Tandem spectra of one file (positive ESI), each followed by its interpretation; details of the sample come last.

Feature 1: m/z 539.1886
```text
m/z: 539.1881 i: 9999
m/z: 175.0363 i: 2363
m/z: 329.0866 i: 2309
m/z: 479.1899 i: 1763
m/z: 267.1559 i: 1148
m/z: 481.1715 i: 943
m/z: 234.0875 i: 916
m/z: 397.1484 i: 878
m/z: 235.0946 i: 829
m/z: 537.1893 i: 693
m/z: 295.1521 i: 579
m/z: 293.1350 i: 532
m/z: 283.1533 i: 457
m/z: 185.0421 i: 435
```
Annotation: Tentative composition C27H32NaO10+. This scan alone may not settle the call. (p = 0.71). RT = 214 s.
Peak assignments: 175.0363 C8H8NaO3+; 185.0421 C6H10NaO5+; 235.0946 C11H16NaO4+; 267.1559 C13H24NaO4+; 539.1881 C27H32NaO10+ (precursor)

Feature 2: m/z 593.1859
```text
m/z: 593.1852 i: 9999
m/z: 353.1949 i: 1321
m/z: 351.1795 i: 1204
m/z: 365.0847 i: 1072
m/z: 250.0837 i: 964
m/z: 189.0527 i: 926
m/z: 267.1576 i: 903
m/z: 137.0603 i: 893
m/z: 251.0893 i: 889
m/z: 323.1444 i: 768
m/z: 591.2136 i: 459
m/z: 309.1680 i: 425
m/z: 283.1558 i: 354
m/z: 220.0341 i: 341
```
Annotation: Ion C26H34NaO14+, likely [M+Na]+ of C26H34O14; structure open. This scan alone may not settle the call. (p = 0.89). RT = 221 s.
Peak assignments: 137.0603 C8H9O2+; 189.0527 C9H10NaO3+; 593.1852 C26H34NaO14+ (precursor)
Possible structures for C26H34O14 [M+Na]+ (probability): 0.16 COc1cc(C(=O)OCC2OC(Oc3c(OC)cc(CC(O)CO)cc3OC)C(O)C(O)C2O)cc(OC)c1O (in silico); 0.84 something else

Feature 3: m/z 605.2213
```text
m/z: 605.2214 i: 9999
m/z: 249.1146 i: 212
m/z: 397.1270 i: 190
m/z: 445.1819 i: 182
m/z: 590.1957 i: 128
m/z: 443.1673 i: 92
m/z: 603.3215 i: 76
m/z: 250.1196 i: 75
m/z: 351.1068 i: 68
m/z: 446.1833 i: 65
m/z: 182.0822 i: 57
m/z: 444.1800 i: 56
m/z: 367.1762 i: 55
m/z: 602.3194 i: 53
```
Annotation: [M+Na]+ of C28H38O13; a weak lead is Lyoniresinol 9'-glucoside, COc1cc(C2c3c(cc(OC)c(O)c3OC)CC(CO)C2COC2OC(CO)C(O)C(O)C2O)cc(OC)c1O or something close to it. (p = 0.68). RT = 223 s.
Peak assignments: 249.1146 C14H17O4+; 397.1270 C20H22NaO7+; 443.1673 C22H28NaO8+; 445.1819 C22H30NaO8+; 605.2214 C28H38NaO13+ (precursor)
Possible structures for C28H38O13 [M+Na]+ (probability): 0.68 Lyoniresinol 9'-glucoside, COc1cc(C2c3c(cc(OC)c(O)c3OC)CC(CO)C2COC2OC(CO)C(O)C(O)C2O)cc(OC)c1O; 0.07 Lyoniresinol 9-glucoside, COc1cc(C2c3c(cc(OC)c(O)c3OC)CC(COC3OC(CO)C(O)C(O)C3O)C2CO)cc(OC)c1O; 0.03 COc1cc(CC(CO)C(COC2OC(CO)C(O)C(O)C2=O)Cc2cc(OC)c(O)c(OC)c2)cc(OC)c1O (in silico); 0.22 something else

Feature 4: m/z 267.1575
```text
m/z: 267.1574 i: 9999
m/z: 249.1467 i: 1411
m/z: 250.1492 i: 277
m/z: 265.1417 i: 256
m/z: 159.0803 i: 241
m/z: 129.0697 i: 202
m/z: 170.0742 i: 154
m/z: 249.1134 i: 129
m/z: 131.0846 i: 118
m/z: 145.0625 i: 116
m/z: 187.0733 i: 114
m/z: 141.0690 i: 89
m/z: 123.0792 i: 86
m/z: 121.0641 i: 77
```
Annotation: Ion C13H24NaO4+, likely [M+Na]+ of C13H24O4; structure open. (p = 0.82). RT = 236 s.
Peak assignments: 249.1467 C13H22NaO3+ (loss of H2O); 267.1574 C13H24NaO4+ (precursor)
Possible structures for C13H24O4 [M+Na]+ (probability): 0.27 Brassylic acid, O=C(O)CCCCCCCCCCCC(=O)O; 0.73 something else

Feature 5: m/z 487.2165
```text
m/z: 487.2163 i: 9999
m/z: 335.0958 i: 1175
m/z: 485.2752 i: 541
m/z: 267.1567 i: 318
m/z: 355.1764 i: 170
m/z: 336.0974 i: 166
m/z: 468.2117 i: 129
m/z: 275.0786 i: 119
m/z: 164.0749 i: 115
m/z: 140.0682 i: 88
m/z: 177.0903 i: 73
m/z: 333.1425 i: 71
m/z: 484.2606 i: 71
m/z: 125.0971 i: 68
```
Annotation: Tentative composition C21H36NaO11+. (p = 0.57). RT = 237 s.
Peak assignments: 125.0971 C8H13O+; 267.1567 C13H24NaO4+; 275.0786 C11H15O8+; 333.1425 C11H25O11+; 487.2163 C21H36NaO11+ (precursor)

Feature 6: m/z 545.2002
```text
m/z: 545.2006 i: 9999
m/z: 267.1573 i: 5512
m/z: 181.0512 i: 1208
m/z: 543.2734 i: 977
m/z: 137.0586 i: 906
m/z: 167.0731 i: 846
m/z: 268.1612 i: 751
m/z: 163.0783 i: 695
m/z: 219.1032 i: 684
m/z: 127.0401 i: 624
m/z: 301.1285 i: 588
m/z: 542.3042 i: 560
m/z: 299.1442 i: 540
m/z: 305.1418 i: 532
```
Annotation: Tentative composition C26H34NaO11+. This scan alone may not settle the call. (p = 0.80). RT = 238 s.
Peak assignments: 127.0401 C6H7O3+; 167.0731 C9H11O3+; 181.0512 C9H9O4+; 219.1032 C13H15O3+; 267.1573 C13H24NaO4+; 305.1418 C17H21O5+; 545.2006 C26H34NaO11+ (precursor)

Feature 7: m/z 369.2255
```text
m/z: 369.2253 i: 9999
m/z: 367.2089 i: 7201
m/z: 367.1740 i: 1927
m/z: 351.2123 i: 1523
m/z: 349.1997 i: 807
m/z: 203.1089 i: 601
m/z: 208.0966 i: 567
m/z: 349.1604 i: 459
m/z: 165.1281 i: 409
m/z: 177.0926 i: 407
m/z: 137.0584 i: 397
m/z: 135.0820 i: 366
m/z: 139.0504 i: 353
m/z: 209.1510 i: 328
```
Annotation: Tentative composition C18H34NaO6+. This scan alone may not settle the call. RT = 239 s

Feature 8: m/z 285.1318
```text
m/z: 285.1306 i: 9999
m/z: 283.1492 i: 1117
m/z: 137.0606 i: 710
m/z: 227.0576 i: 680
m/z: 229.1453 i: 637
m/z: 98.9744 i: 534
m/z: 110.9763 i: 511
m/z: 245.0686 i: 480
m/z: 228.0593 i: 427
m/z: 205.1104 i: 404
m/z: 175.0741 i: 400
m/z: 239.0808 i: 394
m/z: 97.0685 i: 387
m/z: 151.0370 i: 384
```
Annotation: The ion is C12H22NaO6+. Another ion of the same compound would help confirm this. RT = 241 s

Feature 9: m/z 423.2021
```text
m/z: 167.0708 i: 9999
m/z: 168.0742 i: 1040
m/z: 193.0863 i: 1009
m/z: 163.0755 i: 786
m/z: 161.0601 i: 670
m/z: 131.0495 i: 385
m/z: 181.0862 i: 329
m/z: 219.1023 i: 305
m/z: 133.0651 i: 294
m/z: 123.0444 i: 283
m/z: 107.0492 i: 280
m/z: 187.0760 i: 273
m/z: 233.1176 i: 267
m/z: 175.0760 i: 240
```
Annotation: [M+H]+ of C22H30O8; best candidate, uncertain: 5,5'-Dimethoxysecoisolariciresinol, COc1cc(CC(CO)C(CO)Cc2cc(OC)c(O)c(OC)c2)cc(OC)c1O. (p = 0.55). RT = 242 s.
Peak assignments: 161.0601 C10H9O2+; 163.0755 C10H11O2+; 167.0708 C9H11O3+; 193.0863 C11H13O3+
Possible structures for C22H30O8 [M+H]+ (probability): 0.55 5,5'-Dimethoxysecoisolariciresinol, COc1cc(CC(CO)C(CO)Cc2cc(OC)c(O)c(OC)c2)cc(OC)c1O; 0.04 COc1cc(CC(O)C(O)CC(O)CCc2cc(OC)c(O)c(OC)c2)ccc1O; 0.41 something else

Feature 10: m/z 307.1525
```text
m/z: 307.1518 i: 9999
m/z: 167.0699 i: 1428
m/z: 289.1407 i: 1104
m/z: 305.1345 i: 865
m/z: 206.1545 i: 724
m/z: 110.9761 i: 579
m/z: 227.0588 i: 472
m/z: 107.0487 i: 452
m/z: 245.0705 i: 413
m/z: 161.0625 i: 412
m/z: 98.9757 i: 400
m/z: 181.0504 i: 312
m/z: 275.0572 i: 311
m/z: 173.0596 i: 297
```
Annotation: Tentative composition C15H24NaO5+. This scan alone may not settle the call. (p = 0.82). RT = 245 s.
Peak assignments: 161.0625 C10H9O2+; 173.0596 C9H10NaO2+; 181.0504 C9H9O4+; 289.1407 C15H22NaO4+ (loss of H2O); 307.1518 C15H24NaO5+ (precursor)

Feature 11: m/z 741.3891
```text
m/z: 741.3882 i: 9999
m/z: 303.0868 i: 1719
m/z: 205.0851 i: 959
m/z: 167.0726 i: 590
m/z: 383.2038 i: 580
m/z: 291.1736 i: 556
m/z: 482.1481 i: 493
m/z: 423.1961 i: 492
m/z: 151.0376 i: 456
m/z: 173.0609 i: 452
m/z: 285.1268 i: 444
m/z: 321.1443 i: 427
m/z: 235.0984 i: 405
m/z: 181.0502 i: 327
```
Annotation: Unknown. RT = 245 s

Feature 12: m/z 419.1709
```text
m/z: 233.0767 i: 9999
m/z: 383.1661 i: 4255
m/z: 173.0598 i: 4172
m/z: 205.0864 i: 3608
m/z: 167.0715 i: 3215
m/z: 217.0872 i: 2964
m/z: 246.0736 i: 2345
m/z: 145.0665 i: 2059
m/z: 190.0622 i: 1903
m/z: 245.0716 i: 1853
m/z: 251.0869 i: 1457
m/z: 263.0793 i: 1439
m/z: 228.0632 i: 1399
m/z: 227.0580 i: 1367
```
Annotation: [M+H]+ of C22H26O8; best candidate, uncertain: syringaresinol, COc1cc(C2OCC3C(c4cc(OC)c(O)c(OC)c4)OCC23)cc(OC)c1O. Likely class: Furanoid lignans. (p = 0.67). RT = 247 s.
Peak assignments: 145.0665 C10H9O+; 167.0715 C9H11O3+; 173.0598 C11H9O2+; 205.0864 C12H13O3+; 217.0872 C13H13O3+; 227.0580 C10H11O6+; 263.0793 C10H15O8+
Possible structures for C22H26O8 [M+H]+ (probability): 0.67 syringaresinol, COc1cc(C2OCC3C(c4cc(OC)c(O)c(OC)c4)OCC23)cc(OC)c1O; 0.05 COc1cc(O)cc(OC)c1C1OCC2C(c3c(OC)cc(O)cc3OC)OCC12; 0.28 something else

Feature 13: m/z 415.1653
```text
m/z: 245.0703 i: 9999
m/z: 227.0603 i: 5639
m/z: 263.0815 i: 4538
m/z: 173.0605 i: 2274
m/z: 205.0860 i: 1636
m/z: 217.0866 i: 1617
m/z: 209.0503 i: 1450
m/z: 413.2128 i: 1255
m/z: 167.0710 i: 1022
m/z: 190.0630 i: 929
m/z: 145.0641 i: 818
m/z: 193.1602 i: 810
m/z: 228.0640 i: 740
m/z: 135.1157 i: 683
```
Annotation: Likely metal adduct ion. (p = 0.81). RT = 248 s

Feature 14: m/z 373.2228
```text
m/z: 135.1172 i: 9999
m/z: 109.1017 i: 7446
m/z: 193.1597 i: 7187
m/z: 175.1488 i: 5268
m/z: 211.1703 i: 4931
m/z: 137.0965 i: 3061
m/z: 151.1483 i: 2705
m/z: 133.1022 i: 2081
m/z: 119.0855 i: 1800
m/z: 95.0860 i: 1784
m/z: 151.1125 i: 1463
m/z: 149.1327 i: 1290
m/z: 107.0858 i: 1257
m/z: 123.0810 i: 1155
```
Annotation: Ion C19H33O7+, likely [M+H]+ of C19H32O7; structure open. Likely class: Fatty Acyls. (p = 0.98). RT = 249 s.
Peak assignments: 95.0860 C7H11+; 107.0858 C8H11+; 109.1017 C8H13+; 119.0855 C9H11+; 123.0810 C8H11O+; 133.1022 C10H13+; 135.1172 C10H15+; 137.0965 C9H13O+; 149.1327 C11H17+; 151.1125 C10H15O+; 151.1483 C11H19+; 175.1488 C13H19+; 193.1597 C13H21O+; 211.1703 C13H23O2+
Possible structures for C19H32O7 [M+H]+ (probability): 0.12 CC1=CC(=O)CC(C)(C)C1CCC(C)OC1OC(CO)C(O)C(O)C1O; 0.88 something else

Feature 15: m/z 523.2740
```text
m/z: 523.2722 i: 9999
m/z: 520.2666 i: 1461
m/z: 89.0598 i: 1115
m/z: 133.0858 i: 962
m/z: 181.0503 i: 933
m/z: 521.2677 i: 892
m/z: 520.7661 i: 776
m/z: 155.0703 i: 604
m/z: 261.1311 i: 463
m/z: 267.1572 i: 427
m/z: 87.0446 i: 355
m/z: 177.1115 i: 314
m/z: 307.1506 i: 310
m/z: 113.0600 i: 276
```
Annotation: Small ions: 89.0598 C4H9O2+, 87.0446 C4H7O2+. Commonly read as 89.0598 (polyethylene glycol unit), though other structures fit. RT = 253 s

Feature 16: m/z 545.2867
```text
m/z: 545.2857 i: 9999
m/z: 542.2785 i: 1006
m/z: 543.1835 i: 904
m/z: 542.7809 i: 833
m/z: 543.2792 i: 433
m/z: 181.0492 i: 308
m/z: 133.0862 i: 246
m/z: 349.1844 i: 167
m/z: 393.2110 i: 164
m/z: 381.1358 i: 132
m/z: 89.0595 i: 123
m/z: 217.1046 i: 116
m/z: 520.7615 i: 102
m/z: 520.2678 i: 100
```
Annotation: Small ions: 89.0595 C4H9O2+. RT = 254 s

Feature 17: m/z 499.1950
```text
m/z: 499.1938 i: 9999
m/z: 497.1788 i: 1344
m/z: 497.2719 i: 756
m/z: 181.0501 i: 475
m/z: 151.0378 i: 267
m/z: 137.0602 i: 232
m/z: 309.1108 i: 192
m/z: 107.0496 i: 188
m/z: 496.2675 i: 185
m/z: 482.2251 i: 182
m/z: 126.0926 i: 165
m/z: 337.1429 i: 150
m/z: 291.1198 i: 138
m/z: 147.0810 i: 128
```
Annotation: Tentative composition C25H32NaO9+. RT = 256 s

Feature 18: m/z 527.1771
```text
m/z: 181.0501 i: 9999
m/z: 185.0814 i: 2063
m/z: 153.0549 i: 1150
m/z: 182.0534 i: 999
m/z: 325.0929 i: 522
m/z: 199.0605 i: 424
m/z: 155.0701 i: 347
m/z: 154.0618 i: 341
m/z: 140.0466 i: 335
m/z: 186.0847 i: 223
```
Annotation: [M+H]+ of C24H30O13; a weak lead is COc1cc(C(=O)OCC2OC(Oc3cc(OC)c(OC)c(OC)c3)C(O)C(O)C2O)cc(OC)c1O or something close to it. (p = 0.53). RT = 259 s.
Peak assignments: 153.0549 C8H9O3+; 181.0501 C9H9O4+; 185.0814 C9H13O4+; 199.0605 C9H11O5+; 325.0929 C15H17O8+
Possible structures for C24H30O13 [M+H]+ (probability): 0.12 COc1cc(C(=O)OCC2OC(Oc3cc(OC)c(OC)c(OC)c3)C(O)C(O)C2O)cc(OC)c1O; 0.04 COc1cc(OC)c(OC2OC(COC(=O)c3cc(OC)c(O)c(OC)c3)C(O)C(O)C2O)c(OC)c1 (in silico); 0.84 something else

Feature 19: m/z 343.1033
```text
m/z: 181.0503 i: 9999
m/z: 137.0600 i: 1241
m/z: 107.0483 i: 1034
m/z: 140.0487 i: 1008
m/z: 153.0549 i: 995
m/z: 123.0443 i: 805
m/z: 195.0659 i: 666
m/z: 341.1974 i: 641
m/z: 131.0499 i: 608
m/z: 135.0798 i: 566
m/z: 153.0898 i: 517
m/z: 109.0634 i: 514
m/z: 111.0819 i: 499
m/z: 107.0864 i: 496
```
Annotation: Ion C15H19O9+, likely [M+H]+ of C15H18O9; structure open. (p = 0.79). RT = 259 s.
Peak assignments: 107.0483 C7H7O+; 107.0864 C8H11+; 111.0819 C7H11O+; 123.0443 C7H7O2+; 131.0499 C9H7O+; 135.0798 C9H11O+; 137.0600 C8H9O2+; 153.0549 C8H9O3+; 181.0503 C9H9O4+; 195.0659 C10H11O4+

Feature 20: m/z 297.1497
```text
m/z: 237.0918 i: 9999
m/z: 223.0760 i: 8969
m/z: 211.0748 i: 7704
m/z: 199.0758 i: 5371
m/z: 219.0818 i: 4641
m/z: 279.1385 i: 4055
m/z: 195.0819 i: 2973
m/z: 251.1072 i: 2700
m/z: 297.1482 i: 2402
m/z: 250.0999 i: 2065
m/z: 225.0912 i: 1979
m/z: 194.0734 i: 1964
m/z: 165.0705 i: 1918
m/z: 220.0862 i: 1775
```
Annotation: Ion C19H21O3+, likely [M+H]+ of C19H20O3; structure open. (p = 0.86). RT = 261 s.
Peak assignments: 165.0705 C13H9+; 195.0819 C14H11O+; 199.0758 C13H11O2+ (loss of C6H10O); 211.0748 C14H11O2+ (loss of C5H10O); 219.0818 C16H11O+ (loss of C3H10O2); 223.0760 C15H11O2+ (loss of C4H10O); 225.0912 C15H13O2+ (loss of C4H8O); 237.0918 C16H13O2+ (loss of C3H8O); 251.1072 C17H15O2+ (loss of C2H6O); 279.1385 C19H19O2+ (loss of H2O); 297.1482 C19H21O3+ (precursor)

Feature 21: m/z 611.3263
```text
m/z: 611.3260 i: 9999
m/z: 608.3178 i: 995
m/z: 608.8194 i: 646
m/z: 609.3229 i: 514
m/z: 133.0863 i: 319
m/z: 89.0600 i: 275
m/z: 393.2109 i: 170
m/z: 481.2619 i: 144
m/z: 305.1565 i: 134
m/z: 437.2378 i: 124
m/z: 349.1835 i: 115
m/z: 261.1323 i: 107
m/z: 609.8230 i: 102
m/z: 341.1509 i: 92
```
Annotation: Small ions: 89.0600 C4H9O2+. Commonly read as 89.0600 (polyethylene glycol unit), though other structures fit. RT = 262 s

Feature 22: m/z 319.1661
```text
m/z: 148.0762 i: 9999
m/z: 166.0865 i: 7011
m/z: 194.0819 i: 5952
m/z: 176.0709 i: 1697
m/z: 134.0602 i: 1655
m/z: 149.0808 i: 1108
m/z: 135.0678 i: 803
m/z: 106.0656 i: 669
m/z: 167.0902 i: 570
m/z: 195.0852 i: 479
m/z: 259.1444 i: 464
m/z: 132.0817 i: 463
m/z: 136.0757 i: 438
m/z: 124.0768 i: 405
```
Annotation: Ion C17H23N2O4+, likely [M+H]+ of C17H22N2O4; structure open. (p = 0.88). RT = 262 s.
Peak assignments: 106.0656 C7H8N+; 124.0768 C7H10NO+; 132.0817 C9H10N+; 134.0602 C8H8NO+; 136.0757 C8H10NO+; 148.0762 C9H10NO+; 166.0865 C9H12NO2+; 176.0709 C10H10NO2+; 194.0819 C10H12NO3+; 259.1444 C15H19N2O2+ (loss of C2H4O2)

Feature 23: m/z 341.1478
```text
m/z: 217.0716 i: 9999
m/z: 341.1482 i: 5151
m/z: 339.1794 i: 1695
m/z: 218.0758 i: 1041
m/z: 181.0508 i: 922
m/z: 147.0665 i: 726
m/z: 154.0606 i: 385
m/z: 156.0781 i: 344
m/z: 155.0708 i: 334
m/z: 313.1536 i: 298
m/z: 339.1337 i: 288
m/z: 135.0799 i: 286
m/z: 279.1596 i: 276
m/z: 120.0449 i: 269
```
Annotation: Tentative composition C17H22N2NaO4+. This scan alone may not settle the call. (p = 0.79). RT = 262 s.
Peak assignments: 147.0665 C6H11O4+; 181.0508 C9H9O4+; 341.1482 C17H22N2NaO4+ (precursor)

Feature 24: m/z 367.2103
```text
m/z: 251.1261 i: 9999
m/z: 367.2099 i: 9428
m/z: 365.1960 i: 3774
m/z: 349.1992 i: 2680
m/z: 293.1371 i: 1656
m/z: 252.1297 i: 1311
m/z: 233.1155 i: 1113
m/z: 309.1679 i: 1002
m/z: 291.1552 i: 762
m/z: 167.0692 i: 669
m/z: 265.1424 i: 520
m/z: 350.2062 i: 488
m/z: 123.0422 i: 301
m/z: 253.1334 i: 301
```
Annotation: Ion C18H32NaO6+, likely [M+Na]+ of C18H32O6; structure open. (p = 0.83). RT = 266 s.
Peak assignments: 167.0692 C7H12NaO3+; 233.1155 C12H18NaO3+; 251.1261 C12H20NaO4+; 291.1552 C15H24NaO4+ (loss of C3H8O2); 293.1371 C14H22NaO5+ (loss of C4H10O); 349.1992 C18H30NaO5+ (loss of H2O); 367.2099 C18H32NaO6+ (precursor)

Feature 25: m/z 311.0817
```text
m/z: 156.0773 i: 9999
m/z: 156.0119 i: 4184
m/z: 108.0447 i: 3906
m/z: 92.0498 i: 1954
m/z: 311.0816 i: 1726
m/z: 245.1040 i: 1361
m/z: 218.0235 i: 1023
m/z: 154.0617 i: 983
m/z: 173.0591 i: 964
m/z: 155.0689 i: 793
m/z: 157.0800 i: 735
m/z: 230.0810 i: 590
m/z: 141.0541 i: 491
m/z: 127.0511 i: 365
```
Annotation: [M+H]+ of C12H14N4O4S, probably Sulfadimethoxine, COc1cc(NS(=O)(=O)c2ccc(N)cc2)nc(OC)n1. (p = 0.79). RT = 267 s.
Peak assignments: 92.0498 C6H6N+ (*c1ccc(N)cc1); 108.0447 C6H6NO+; 154.0617 C6H8N3O2+ (*Nc1cc(OC)nc(OC)n1); 156.0119 C6H6NO2S+ (*S(=O)(=O)c1ccc(N)cc1); 156.0773 C6H10N3O2+ (*Nc1cc(OC)nc(OC)n1); 218.0235 C6H8N3O4S+ (*S(=O)(=O)Nc1cc(OC)nc(OC)n1); 245.1040 C12H13N4O2+ (loss of H2O2S); 311.0816 C12H15N4O4S+ (precursor)
Possible structures for C12H14N4O4S [M+H]+ (probability): 0.79 Sulfadimethoxine, COc1cc(NS(=O)(=O)c2ccc(N)cc2)nc(OC)n1; 0.09 sulphamoprine, COc1cc(OC)nc(NS(=O)(=O)c2ccc(N)cc2)n1; 0.05 Sulfadoxine, COc1ncnc(NS(=O)(=O)c2ccc(N)cc2)c1OC; 0.07 something else

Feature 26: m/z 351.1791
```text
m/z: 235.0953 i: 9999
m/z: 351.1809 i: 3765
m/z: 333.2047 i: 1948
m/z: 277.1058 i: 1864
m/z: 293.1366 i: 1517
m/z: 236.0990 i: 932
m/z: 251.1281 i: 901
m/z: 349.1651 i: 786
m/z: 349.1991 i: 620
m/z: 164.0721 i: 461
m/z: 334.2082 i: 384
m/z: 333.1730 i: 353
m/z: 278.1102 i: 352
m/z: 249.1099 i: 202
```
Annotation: Tentative composition C17H28NaO6+. (p = 0.50). RT = 267 s.
Peak assignments: 235.0953 C11H16NaO4+; 277.1058 C13H18NaO5+ (loss of C4H10O); 351.1809 C17H28NaO6+ (precursor)

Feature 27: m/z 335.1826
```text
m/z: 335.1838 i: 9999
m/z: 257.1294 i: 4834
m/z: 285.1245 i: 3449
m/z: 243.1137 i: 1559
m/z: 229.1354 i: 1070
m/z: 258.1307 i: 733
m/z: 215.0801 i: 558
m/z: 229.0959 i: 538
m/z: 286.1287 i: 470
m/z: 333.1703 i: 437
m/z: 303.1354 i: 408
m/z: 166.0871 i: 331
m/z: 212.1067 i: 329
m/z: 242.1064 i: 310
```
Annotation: Tentative composition C17H28NaO5+. This scan alone may not settle the call. Much of the strong signal is not assigned to this ion. RT = 268 s

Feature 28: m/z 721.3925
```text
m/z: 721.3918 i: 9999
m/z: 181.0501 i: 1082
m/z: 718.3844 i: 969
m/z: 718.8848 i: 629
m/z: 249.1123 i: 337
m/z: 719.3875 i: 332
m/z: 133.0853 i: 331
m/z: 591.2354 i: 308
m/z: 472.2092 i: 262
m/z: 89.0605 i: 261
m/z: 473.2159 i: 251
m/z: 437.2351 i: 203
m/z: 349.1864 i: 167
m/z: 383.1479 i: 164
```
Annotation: Small ions: 89.0605 C4H9O2+. Commonly read as 89.0605 (polyethylene glycol unit), though other structures fit. RT = 272 s

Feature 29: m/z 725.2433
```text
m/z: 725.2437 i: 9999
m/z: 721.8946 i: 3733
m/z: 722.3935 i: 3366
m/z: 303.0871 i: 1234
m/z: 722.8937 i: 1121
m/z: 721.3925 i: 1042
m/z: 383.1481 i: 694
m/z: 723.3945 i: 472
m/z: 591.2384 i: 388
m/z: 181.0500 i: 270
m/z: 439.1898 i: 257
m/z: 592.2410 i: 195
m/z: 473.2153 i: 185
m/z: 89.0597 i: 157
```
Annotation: Tentative composition C35H42NaO15+. This scan alone may not settle the call. RT = 272 s

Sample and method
Sample origin: Homo sapiens
Mass spectrometer: maXis
Study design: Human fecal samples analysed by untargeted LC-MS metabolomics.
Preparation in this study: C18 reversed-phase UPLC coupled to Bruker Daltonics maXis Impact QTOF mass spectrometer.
Material: feces
Method: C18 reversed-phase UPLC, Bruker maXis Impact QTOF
Data set: ONR - Human- QTOF
MassIVE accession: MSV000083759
